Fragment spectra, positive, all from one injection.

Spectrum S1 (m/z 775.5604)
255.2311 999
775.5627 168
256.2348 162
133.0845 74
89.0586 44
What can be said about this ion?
Tentative composition C39H81O14+. The selected precursor is its M+2 isotope peak. Retention time: 414 s.

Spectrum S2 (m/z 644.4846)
255.2314 999 C16H31O2+
642.4795 374
256.2347 186
625.4539 107
133.0852 52
89.0589 42
Annotation?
Tentative composition C34H71KNO7+. Another ion of the same compound would help confirm this. Retention time: 415 s.

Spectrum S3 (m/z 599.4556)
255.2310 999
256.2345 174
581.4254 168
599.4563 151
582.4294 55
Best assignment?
Tentative composition C31H65O10+. The selected precursor is its M+2 isotope peak. Retention time: 416 s.

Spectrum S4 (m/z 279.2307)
279.2313 999 C18H31O2+ (precursor)
95.0849 327 C7H11+
109.1011 320 C8H13+
123.1155 289 C9H15+
81.0681 200
137.1319 103 C10H17+
149.1317 71 C11H17+
111.1150 45 C8H15+
187.1444 43
223.1650 42
97.0985 41
137.0966 41
83.0844 40 C6H11+
261.2203 40 C18H29O+
135.1158 38 C10H15+
243.2060 36
124.1217 33
209.1527 31 C13H21O2+
173.1329 29
161.1305 28 C12H17+
121.1023 25
159.1179 21
What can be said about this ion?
C18H31O2+; most likely C18H30O2 as [M+H]+. No structure assigned. Retention time: 417 s.

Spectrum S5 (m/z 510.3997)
255.2312 999 C16H31O2+
256.2346 195
493.3723 147 C26H53O8+
510.4000 85 C26H56NO8+ (precursor)
Best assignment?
Tentatively CCCCCCCCCCCCCC(=O)OCCOCCOCCOCCOCCOCCO or a related isomer (C26H52O8, [M+NH4]+). Retention time: 418 s.
Candidates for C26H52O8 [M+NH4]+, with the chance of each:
0.60 CCCCCCCCCCCCCC(=O)OCCOCCOCCOCCOCCOCCO
0.40 not listed

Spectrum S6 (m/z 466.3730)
255.2307 999 C16H31O2+
256.2344 190
449.3464 100 C24H49O7+
Which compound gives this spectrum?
Tentatively CCCCCCCCCCCCCC(=O)OCCOCCOCCOCCOCCO or a related isomer (C24H48O7, [M+NH4]+). Likely class: Fatty Acyls. Retention time: 419 s.
Candidates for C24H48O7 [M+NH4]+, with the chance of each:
0.67 CCCCCCCCCCCCCC(=O)OCCOCCOCCOCCOCCO
0.33 not listed

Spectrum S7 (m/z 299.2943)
95.0847 999 C7H11+
81.0688 587 C6H9+
109.0994 510 C8H13+
83.0829 382
123.1172 207
111.1142 205
97.1030 166
263.2684 156
282.2854 145
151.1473 136 C11H19+
155.1432 115
124.1140 112
137.1286 104
181.1501 90
297.2252 90
151.0927 82
96.0844 76
110.1020 76
299.2952 76 C19H39O2+ (precursor)
177.0079 71
177.1571 68
123.1003 63
Annotation?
Tentative composition C19H39O2+. Another ion of the same compound would help confirm this. Retention time: 421 s.

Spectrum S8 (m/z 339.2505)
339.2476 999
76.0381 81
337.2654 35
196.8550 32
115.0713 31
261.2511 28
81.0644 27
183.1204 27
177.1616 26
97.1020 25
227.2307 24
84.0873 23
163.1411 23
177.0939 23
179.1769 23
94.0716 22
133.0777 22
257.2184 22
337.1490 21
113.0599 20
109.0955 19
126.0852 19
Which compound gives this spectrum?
Tentative composition C18H36NaO4+. This scan alone may not settle the call. Retention time: 422 s.

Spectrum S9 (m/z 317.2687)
255.2310 999 C16H31O2+
109.1000 212 C8H13+
81.0696 133 C6H9+
256.2352 115
95.0830 81
123.1169 79 C9H15+
281.2839 67
125.1339 66
111.1142 58
137.1307 57 C10H17+
211.2101 48
97.0981 44
Annotation?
Tentative composition C18H37O4+. This scan alone may not settle the call. Retention time: 423 s.
Candidates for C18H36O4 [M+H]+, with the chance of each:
0.29 2-(2-hydroxyethoxy)ethyl tetradecanoate, CCCCCCCCCCCCCC(=O)OCCOCCO
0.03 2-[12-(1,3-dioxolan-2-yl)-2-methyldodecan-2-yl]oxyethanol, CC(C)(CCCCCCCCCCC1OCCO1)OCCO
0.68 not listed

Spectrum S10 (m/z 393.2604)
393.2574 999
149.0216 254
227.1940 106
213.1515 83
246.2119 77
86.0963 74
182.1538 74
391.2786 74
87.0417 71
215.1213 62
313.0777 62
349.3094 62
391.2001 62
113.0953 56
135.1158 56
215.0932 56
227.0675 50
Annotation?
Fragments with one fitting formula: 135.1158 C10H15+, 86.0963 C5H12N+. Commonly read as 86.0963 (leucine or isoleucine immonium), though other structures fit. Formula: undetermined. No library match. Retention time: 424 s.

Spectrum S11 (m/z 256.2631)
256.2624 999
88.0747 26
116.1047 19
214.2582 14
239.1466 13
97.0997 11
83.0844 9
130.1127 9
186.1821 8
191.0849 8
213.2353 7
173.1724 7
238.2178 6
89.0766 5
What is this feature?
C16H34NO+; most likely C16H33NO as [M+H]+. No structure assigned. Retention time: 424 s.

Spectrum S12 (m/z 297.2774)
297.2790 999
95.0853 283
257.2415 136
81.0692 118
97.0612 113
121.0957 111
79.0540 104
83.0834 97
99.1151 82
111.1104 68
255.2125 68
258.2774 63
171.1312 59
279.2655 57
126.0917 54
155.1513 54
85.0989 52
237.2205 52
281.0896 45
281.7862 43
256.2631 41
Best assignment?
Tentatively the lipid FA 19:1 (C19H36O2, [M+H]+). Retention time: 426 s.

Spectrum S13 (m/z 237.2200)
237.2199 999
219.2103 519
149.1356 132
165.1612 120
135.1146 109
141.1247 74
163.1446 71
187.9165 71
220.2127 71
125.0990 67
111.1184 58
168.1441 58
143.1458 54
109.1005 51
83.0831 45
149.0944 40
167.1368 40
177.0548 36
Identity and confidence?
Ion formula C16H29O+; adduct and structure open. This scan alone may not settle the call. Retention time: 429 s.

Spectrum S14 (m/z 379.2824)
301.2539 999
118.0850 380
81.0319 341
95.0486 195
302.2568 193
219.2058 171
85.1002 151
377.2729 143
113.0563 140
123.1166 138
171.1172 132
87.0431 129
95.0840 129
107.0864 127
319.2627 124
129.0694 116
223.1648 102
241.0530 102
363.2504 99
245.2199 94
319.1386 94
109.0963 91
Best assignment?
Ion formula C23H39O4+; adduct and structure open. This scan alone may not settle the call. Retention time: 430 s.

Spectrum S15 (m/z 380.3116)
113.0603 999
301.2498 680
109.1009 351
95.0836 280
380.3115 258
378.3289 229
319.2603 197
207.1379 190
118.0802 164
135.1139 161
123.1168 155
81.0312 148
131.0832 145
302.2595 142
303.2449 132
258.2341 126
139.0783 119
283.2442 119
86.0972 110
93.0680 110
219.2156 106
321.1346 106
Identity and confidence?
Fragments with one fitting formula: 123.1168 C9H15+, 109.1009 C8H13+. Formula: undetermined. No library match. Retention time: 430 s.

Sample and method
Source: Homo sapiens
Acquired on: maXis
Study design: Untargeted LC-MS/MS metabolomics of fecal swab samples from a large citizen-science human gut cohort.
Clinical group: healthy
Material: feces
Extract: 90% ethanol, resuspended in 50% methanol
Dataset: AmericanGut3K dataset
Accession: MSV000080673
